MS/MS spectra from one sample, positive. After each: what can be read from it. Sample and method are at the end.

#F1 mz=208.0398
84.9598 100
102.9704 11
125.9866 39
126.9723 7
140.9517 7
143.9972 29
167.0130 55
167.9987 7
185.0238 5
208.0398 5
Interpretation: Likely calcium adduct ion: CaC7H10N3O2+. RT = 434 s

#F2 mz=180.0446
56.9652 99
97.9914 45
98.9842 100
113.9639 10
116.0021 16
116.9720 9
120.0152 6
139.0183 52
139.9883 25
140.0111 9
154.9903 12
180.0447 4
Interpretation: Likely calcium adduct ion: CaC6H10N3O+. A better scan would help confirm this. RT = 429 s

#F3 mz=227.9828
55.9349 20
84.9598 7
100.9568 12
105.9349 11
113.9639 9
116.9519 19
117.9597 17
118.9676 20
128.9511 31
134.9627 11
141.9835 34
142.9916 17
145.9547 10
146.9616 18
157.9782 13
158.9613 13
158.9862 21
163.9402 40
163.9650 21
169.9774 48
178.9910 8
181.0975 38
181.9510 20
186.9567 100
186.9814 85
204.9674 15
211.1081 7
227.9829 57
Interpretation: Likely inorganic or metal-containing ion. RT = 426 s

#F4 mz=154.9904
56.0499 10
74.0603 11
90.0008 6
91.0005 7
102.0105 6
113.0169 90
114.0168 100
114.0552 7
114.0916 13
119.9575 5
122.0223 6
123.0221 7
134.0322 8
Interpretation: No formula scored well. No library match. RT = 422 s

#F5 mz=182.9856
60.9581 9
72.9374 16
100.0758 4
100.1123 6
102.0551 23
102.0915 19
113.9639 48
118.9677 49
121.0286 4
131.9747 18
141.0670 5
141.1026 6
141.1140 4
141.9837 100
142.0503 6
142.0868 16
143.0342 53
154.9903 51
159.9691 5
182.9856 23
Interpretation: Likely inorganic or metal-containing ion. RT = 427 s

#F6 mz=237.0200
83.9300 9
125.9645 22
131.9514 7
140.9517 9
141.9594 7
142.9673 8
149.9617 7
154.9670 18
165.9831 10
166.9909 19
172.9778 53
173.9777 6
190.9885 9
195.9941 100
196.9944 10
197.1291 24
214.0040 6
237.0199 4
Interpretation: Likely inorganic or metal-containing ion. RT = 421 s

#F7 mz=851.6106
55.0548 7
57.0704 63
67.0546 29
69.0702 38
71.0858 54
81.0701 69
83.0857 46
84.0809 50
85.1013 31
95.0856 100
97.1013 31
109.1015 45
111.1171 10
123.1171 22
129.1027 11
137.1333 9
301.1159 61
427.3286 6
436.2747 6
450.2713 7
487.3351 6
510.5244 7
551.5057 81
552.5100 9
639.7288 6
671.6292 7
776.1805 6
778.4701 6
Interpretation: Best ion formula, uncertain: C44H88N2O11P+. RT = 419 s.
Candidates for C44H87N2O11P [M+H]+, with the chance of each: CCCCCCCCCCCCCCCCC(=O)OCC(COP(=O)(O)OCC(O)COC(=O)C(N)CCCCN)OC(=O)CCCCCCCCCCCCCC: 0.15; CCC(C)CCCCCCCCCCCCC(=O)OCC(COP(=O)(O)OCC(O)COC(=O)C(N)CCCCN)OC(=O)CCCCCCCCCCC(C)CC: 0.09; CCCCCCCCCCCCCCCCC(=O)OC(COC(=O)CCCCCCCCCCCCCC)COP(=O)(O)OCC(O)COC(=O)C(N)CCCCN (in silico): 0.04; CCCCCCCCCCCCCCCC(=O)OCC(COP(=O)(O)OCC(O)COC(=O)C(N)CCCCN)OC(=O)CCCCCCCCCCCCCCC: 0.04; something else: 0.68
Peaks: 671.6292 = C40H83N2O5+ loss of C4H5O6P; 510.5244 = C33H68NO2+; 301.1159 = C9H22N2O7P+; 137.1333 = C10H17+; 129.1027 = C6H13N2O+; 123.1171 = C9H15+; 111.1171 = C8H15+; 109.1015 = C8H13+; 97.1013 = C7H13+; 95.0856 = C7H11+; 85.1013 = C6H13+; 84.0809 = C5H10N+; 83.0857 = C6H11+; 81.0701 = C6H9+; 71.0858 = C5H11+; 69.0702 = C5H9+; 67.0546 = C5H7+; 57.0704 = C4H9+; 55.0548 = C4H7+

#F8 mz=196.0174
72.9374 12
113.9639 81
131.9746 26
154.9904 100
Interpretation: Likely inorganic or metal-containing ion. RT = 430 s

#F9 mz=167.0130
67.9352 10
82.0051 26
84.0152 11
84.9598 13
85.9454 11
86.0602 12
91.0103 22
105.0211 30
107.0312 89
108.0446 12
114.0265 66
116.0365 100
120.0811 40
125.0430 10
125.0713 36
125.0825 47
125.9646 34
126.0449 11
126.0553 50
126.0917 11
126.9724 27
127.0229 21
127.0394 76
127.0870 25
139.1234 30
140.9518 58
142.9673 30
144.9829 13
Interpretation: No formula scored well. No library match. RT = 434 s

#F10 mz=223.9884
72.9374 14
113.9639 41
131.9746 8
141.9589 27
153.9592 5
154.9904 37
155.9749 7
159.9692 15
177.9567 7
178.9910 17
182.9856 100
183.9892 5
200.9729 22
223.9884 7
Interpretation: Likely inorganic or metal-containing ion. RT = 418 s

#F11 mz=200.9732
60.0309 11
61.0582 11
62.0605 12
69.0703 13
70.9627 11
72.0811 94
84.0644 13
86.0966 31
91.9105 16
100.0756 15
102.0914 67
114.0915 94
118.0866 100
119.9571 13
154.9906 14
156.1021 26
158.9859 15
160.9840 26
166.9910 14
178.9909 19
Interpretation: No formula scored well. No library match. RT = 419 s

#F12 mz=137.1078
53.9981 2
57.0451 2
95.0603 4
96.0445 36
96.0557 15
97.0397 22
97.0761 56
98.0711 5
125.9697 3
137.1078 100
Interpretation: Fragments with one fitting formula: 97.0761 C5H9N2+, 95.0603 C5H7N2+. No formula scored well. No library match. RT = 416 s

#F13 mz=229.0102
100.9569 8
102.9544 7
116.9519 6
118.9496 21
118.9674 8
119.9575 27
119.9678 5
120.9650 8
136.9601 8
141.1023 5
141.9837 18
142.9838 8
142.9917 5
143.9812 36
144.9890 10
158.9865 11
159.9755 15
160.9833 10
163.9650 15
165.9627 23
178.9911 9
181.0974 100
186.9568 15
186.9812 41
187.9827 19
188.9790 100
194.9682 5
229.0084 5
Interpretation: Likely inorganic or metal-containing ion. RT = 423 s

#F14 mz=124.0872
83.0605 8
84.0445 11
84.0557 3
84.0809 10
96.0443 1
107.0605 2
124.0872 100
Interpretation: Ion formula C6H10N3+; adduct and structure open. RT = 415 s.
Peaks: 124.0872 = precursor; 107.0605 = C6H7N2+ loss of NH3; 84.0809 = C5H10N+ loss of CN2; 84.0557 = C3H6N3+ loss of C3H4; 83.0605 = C4H7N2+ loss of C2H3N

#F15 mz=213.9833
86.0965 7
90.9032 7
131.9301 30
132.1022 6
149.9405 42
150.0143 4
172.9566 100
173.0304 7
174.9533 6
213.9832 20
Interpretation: Likely inorganic or metal-containing ion. RT = 428 s

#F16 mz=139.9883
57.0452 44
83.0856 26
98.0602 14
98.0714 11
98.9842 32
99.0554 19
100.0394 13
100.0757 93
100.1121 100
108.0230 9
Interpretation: No formula scored well. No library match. RT = 422 s

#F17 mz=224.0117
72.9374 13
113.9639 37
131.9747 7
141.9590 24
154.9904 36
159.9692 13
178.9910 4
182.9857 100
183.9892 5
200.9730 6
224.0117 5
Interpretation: Likely inorganic or metal-containing ion. RT = 419 s

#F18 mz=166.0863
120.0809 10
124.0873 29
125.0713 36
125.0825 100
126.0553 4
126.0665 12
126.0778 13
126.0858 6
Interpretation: Ion formula C9H12NO2+; adduct and structure open. RT = 416 s

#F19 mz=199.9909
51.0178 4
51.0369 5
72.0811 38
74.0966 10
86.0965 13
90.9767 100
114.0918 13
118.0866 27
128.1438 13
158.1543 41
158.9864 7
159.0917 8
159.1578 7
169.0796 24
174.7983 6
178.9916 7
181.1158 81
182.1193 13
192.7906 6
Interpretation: No formula scored well. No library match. RT = 417 s

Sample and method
Organism: Staphylococcus aureus
Mass spectrometer: Q Exactive
Preparation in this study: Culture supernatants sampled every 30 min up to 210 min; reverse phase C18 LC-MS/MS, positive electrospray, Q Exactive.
Time: 210 min
Method: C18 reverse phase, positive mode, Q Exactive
Medium: RPMI + 10% LB
Material: culture supernatant
Data set: U01 ReDU-MS2 Staphylococcus Aureus USA300 Orbitrap Tandem MS
Repository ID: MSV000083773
